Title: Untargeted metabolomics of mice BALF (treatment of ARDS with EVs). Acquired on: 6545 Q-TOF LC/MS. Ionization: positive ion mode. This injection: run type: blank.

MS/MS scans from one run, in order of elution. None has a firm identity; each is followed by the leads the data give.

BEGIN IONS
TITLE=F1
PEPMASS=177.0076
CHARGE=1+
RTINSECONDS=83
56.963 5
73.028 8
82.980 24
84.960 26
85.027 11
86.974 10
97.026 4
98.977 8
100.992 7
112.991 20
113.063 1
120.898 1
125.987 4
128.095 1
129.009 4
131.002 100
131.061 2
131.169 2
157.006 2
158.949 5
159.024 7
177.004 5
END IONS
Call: Likely calcium adduct ion: CaC4H9O5+. (p = 0.88)

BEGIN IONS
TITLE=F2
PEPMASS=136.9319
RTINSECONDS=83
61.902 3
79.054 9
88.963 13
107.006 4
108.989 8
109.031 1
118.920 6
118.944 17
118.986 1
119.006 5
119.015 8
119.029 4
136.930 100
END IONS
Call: Likely inorganic or metal-containing ion. This scan alone may not settle the call. (p = 0.64)

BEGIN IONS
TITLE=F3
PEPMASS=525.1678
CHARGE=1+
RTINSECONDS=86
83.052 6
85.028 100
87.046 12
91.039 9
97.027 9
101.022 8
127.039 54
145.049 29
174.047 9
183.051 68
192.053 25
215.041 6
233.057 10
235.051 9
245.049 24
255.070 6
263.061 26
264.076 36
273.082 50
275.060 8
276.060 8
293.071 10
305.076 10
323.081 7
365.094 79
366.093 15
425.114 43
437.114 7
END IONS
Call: No confident formula. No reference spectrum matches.

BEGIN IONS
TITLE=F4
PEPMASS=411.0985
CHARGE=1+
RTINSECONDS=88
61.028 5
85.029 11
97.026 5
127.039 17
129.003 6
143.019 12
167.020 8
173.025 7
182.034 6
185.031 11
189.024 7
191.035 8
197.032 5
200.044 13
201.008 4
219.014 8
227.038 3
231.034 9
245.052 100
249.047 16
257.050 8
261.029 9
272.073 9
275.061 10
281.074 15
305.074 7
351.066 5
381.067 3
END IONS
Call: Candidate ion formulas, none certain: C16H19N4O7S+ (score 0.21, explains 100%). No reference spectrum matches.

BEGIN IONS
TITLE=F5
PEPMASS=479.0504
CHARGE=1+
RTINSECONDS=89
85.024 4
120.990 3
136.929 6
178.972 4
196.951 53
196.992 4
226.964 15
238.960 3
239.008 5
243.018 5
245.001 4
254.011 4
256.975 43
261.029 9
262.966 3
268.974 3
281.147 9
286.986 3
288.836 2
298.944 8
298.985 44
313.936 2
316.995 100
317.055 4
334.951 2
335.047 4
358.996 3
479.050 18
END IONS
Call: Likely inorganic or metal-containing ion. (p = 0.80)

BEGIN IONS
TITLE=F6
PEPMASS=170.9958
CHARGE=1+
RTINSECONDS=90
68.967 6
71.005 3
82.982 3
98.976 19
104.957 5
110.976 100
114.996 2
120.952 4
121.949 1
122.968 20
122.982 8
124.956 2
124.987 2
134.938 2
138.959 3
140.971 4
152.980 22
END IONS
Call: Likely inorganic or metal-containing ion. (p = 0.80)

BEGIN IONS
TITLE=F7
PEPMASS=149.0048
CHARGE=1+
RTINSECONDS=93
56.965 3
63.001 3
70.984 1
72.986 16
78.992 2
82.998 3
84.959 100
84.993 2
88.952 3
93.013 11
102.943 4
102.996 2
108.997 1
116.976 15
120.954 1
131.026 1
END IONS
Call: Likely inorganic or metal-containing ion. (p = 0.80)

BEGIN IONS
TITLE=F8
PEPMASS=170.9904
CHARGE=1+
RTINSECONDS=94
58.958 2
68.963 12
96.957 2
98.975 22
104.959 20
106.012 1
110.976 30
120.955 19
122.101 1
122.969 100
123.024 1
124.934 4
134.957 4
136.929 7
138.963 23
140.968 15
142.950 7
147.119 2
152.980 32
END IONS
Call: Likely inorganic or metal-containing ion. (p = 0.80)

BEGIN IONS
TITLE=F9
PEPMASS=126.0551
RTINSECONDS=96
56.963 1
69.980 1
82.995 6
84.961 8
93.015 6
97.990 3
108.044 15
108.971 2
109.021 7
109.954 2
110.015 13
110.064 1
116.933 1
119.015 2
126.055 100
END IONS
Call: Likely formula C6H7NO2 ([M+H]+, ion C6H8NO2+).

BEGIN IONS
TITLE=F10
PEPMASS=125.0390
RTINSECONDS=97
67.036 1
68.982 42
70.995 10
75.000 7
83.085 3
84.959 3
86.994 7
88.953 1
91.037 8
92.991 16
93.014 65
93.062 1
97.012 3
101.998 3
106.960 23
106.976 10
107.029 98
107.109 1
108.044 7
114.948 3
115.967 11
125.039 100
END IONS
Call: Likely aluminium adduct ion: AlC2H10O4+. (p = 0.56)

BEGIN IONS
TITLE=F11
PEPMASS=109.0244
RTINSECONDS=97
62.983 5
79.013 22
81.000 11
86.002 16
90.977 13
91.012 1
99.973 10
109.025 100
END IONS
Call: Losses from the precursor: CH2O to 79.013, C2H6O to 62.983. No confident formula. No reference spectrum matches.

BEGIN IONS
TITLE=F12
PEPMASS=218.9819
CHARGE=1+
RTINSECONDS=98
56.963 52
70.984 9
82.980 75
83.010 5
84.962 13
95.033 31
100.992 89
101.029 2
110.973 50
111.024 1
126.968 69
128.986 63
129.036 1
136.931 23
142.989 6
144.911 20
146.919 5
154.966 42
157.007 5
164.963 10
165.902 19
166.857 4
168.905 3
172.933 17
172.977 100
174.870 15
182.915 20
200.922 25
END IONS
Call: Losses from the precursor: CH2O2 to 172.977, CH2O2 + H2O to 154.966. Candidate ion formulas, none certain: C3H9O7P2+ (score 0.38, explains 42%). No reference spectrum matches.

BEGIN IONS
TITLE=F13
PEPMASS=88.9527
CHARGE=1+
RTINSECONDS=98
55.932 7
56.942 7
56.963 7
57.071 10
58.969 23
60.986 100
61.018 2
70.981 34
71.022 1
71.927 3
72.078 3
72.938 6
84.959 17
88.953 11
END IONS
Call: Likely inorganic or metal-containing ion. (p = 0.80)

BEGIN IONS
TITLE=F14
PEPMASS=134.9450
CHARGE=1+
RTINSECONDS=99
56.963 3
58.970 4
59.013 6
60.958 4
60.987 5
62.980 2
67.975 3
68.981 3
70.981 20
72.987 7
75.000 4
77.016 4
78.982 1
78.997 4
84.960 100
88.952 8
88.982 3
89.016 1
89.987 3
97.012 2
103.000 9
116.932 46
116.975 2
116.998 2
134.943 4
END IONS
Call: Likely inorganic or metal-containing ion. (p = 0.80)

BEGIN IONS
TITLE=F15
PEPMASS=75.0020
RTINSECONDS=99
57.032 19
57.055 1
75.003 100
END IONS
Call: Likely inorganic or metal-containing ion. This scan alone may not settle the call. (p = 0.75)
